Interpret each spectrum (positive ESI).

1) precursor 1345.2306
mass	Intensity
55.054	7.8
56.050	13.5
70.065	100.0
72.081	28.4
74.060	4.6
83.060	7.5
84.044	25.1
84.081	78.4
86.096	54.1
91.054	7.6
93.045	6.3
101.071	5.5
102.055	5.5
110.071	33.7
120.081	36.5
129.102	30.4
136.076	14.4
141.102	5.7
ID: Low-mass fragments fit 86.096 C5H12N+, 84.081 C5H10N+, 70.065 C4H8N+. RT = 4.9 min

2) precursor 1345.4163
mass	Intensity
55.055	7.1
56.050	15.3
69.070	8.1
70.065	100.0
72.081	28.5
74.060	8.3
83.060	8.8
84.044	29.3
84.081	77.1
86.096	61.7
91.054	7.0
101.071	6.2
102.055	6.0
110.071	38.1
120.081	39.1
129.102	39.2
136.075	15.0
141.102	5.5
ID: Low-mass fragments fit 86.096 C5H12N+, 84.081 C5H10N+, 70.065 C4H8N+. RT = 5.0 min

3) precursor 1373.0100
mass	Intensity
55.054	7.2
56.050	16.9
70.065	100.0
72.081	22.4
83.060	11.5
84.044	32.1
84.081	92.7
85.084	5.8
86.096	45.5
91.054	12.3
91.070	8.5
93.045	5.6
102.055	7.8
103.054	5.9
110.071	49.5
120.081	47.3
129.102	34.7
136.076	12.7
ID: Low-mass fragments fit 110.071 C5H8N3+, 84.081 C5H10N+, 70.065 C4H8N+. RT = 5.0 min

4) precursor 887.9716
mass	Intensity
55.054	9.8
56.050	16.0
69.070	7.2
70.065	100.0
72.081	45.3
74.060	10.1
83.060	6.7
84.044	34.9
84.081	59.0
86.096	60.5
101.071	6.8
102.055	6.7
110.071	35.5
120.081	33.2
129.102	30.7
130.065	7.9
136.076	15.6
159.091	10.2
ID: Low-mass fragments fit 86.096 C5H12N+, 84.081 C5H10N+, 70.065 C4H8N+. RT = 5.0 min

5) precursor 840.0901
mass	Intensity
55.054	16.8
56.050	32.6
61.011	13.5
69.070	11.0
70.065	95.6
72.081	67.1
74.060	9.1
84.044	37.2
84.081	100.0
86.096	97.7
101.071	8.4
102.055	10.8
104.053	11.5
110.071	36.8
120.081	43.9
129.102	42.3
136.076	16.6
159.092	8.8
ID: Low-mass fragments fit 86.096 C5H12N+, 84.081 C5H10N+, 70.065 C4H8N+. RT = 5.0 min

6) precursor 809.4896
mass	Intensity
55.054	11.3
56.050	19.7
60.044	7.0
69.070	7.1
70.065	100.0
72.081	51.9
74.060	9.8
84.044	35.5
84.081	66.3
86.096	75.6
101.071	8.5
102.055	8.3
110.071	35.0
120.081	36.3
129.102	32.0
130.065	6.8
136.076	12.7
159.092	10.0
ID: Low-mass fragments fit 86.096 C5H12N+, 84.081 C5H10N+, 70.065 C4H8N+. RT = 5.0 min

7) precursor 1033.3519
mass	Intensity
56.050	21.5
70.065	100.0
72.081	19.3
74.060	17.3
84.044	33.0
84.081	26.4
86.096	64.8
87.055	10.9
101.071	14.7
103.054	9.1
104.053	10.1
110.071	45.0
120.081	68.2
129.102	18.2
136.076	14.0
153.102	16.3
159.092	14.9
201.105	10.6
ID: Low-mass fragments fit 110.071 C5H8N3+, 86.096 C5H12N+, 70.065 C4H8N+. RT = 5.0 min

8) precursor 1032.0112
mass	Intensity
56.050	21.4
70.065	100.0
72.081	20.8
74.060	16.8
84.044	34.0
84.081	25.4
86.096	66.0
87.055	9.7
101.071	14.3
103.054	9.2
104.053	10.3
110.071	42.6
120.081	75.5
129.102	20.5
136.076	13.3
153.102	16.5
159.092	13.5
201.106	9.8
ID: Low-mass fragments fit 110.071 C5H8N3+, 86.096 C5H12N+, 70.065 C4H8N+. RT = 5.0 min

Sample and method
Organism: Mus musculus
Acquired on: Q Exactive
Sample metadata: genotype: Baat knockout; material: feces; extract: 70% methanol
Title: BAAT knockout mouse metabolome
